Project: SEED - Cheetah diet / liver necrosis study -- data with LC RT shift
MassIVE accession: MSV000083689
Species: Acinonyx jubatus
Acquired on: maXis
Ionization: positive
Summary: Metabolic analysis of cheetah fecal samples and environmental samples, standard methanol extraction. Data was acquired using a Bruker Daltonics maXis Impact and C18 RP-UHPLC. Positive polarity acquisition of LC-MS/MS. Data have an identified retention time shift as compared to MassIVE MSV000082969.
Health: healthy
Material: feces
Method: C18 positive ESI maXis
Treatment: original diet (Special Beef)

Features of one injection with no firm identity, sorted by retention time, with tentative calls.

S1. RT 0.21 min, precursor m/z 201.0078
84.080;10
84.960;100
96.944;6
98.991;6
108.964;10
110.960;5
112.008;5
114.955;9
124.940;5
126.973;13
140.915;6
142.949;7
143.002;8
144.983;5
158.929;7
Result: Likely inorganic or metal-containing ion.

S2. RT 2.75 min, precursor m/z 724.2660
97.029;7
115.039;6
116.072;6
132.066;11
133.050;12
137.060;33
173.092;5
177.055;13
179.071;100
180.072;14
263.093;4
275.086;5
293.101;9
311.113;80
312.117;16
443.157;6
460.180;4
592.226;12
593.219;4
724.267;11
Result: By mass alone: 173.092 C7H13N2O3+, 132.066 C5H10NO3+, 115.039 C5H7O3+. No confident formula. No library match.

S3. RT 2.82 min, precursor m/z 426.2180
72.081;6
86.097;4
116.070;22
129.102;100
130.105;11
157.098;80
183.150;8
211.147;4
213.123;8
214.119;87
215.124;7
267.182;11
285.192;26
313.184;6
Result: By mass alone: 157.098 C7H13N2O2+, 129.102 C6H13N2O+, 116.070 C5H10NO2+, 72.081 C4H10N+. No confident formula. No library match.
